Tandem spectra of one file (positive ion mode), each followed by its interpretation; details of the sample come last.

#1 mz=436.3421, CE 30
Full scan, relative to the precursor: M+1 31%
149.023:999[C8H5O3+] 167.034:226[C8H7O4+] 71.085:137[C5H11+] 150.934:73 152.096:67 337.678:64 217.919:59 148.961:59
Result: Ion C26H46NO4+, likely [M+NH4]+ of C26H42O4; structure open. Likely class: Benzene and substituted derivatives. Estimated probability 0.92. Eluted at 18.7 min.
Ranked candidates for C26H42O4 [M+NH4]+: Dinonyl phthalate, CCCCCCCCCOC(=O)c1ccccc1C(=O)OCCCCCCCCC 11% | Octyl decyl phthalate, CCCCCCCCCCOC(=O)c1ccccc1C(=O)OCCCCCCCC 5% | 1-O-heptyl 2-O-undecyl benzene-1,2-dicarboxylate, CCCCCCCCCCCOC(=O)c1ccccc1C(=O)OCCCCCCC 4% | bis(2-ethylheptyl) benzene-1,2-dicarboxylate, CCCCCC(CC)COC(=O)c1ccccc1C(=O)OCC(CC)CCCCC 3% | other 77%

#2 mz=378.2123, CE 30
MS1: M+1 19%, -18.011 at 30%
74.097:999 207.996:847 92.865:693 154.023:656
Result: The ion is C17H32NO8+. A better scan would help confirm this. Some main peaks are unassigned, so the spectrum may be mixed. Eluted at 18.7 min.

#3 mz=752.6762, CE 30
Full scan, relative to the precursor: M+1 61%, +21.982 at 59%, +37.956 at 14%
88.112:999[C5H14N+] 89.116:160 664.126:90 335.172:90
Result: Tentative composition C46H90NO6+. A better scan would help confirm this. Estimated probability 0.87. Eluted at 18.7 min.

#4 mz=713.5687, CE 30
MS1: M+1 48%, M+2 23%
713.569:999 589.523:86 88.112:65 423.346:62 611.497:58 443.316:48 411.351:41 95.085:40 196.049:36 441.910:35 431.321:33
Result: Tentative composition C43H78NaO6+. This ion alone may not settle the call. Eluted at 18.7 min.

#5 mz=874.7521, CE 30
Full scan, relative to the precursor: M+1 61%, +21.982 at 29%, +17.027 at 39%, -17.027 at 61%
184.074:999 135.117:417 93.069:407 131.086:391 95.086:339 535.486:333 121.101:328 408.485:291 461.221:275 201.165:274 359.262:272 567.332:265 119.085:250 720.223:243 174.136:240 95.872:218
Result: Small ions: 121.101 C9H13+, 119.085 C9H11+, 95.086 C7H11+. Eluted at 18.7 min.

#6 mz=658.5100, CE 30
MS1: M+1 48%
133.086:999[C6H13O3+] 89.060:900[C4H9O2+] 177.112:300[C8H17O4+] 88.112:172 566.085:155 95.086:144[C7H11+] 417.155:139
Result: Ion C33H72NO11+, likely [M+NH4]+ of C33H68O11; structure open. Estimated probability 0.75. Eluted at 18.7 min.
Ranked candidates for C33H68O11 [M+NH4]+: C13-Alcohol-10-ethoxylate, CCCCCCCCCCCCCOCCOCCOCCOCCOCCOCCOCCOCCOCCOCCO 22% | CCCCCCCCCCCC(C)OCCOCCOCCOCCOCCOCCOCCOCCOCCOCCO 20% | CC(C)CCCCCCCCCCOCCOCCOCCOCCOCCOCCOCCOCCOCCOCCO 5% | other 53%

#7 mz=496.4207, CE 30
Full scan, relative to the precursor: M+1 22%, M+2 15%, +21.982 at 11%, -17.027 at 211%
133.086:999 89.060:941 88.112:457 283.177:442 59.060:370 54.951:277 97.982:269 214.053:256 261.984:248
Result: The ion is C26H58NO7+. A better scan would help confirm this. Estimated probability 0.96. Eluted at 18.7 min.

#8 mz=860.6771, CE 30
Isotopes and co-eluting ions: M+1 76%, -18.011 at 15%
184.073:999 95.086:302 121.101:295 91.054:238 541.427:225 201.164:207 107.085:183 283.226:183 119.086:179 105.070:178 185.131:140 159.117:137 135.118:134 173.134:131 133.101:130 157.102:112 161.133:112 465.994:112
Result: Small ions: 159.117 C12H15+, 133.101 C10H13+, 121.101 C9H13+, 119.086 C9H11+, 107.085 C8H11+, 105.070 C8H9+, 95.086 C7H11+, 91.054 C7H7+. Eluted at 18.7 min.

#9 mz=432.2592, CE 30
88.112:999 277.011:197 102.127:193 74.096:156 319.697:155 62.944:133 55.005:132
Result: Small ions: 102.127 C6H16N+, 88.112 C5H14N+, 74.096 C4H12N+. The spectrum may be mixed. Eluted at 18.7 min.

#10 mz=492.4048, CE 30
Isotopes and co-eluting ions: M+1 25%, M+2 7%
102.128:999[C6H16N+] 88.112:228[C5H14N+] 59.060:113 87.029:58 266.875:58 123.010:57 112.076:56[C6H10NO+] 157.087:54 69.053:53
Result: Tentative composition C30H54NO4+. Estimated probability 0.65. Eluted at 18.7 min.

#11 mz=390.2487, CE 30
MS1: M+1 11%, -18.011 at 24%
149.023:999[C8H5O3+] 88.112:231[C5H14N+] 167.034:148[C8H7O4+] 57.070:110[C4H9+] 71.085:105[C5H11+] 288.116:53
Result: Tentative composition C19H36NO7+. This ion alone may not settle the call. Estimated probability 0.74. Eluted at 18.7 min.

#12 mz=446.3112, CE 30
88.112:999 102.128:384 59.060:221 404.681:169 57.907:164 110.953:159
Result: Small ions: 102.128 C6H16N+, 88.112 C5H14N+, 59.060 C2H7N2+. The spectrum may be mixed. Eluted at 18.7 min.

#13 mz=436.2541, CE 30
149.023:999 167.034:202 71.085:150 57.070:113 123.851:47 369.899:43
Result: Small ions: 71.085 C5H11+, 57.070 C4H9+. The spectrum may be mixed. Eluted at 18.7 min.

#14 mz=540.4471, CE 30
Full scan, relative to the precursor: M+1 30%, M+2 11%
133.086:999 89.060:564 327.203:350 88.112:302 177.112:264 256.263:224[C16H34NO+] 311.296:170 371.253:156 492.135:153 330.377:145
Result: Tentative composition C28H62NO8+. Likely class: Organooxygen compounds. Estimated probability 0.69. Eluted at 18.7 min.

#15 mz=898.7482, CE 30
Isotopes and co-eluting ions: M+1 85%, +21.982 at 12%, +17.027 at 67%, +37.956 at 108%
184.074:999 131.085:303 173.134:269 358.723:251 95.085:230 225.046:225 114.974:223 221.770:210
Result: Small ions: 131.085 C10H11+, 95.085 C7H11+. Eluted at 18.7 min.

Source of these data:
Source: Caenorhabditis elegans
Instrument: Thermo Orbitrap ID-X Tribrid
Time: day 1 adult
Genotype: wild type
Material: whole worms (day 1 adults)
Medium: NGM plates with OP50, 51 mM NaCl
Method: positive mode lipidomics, C18
Sample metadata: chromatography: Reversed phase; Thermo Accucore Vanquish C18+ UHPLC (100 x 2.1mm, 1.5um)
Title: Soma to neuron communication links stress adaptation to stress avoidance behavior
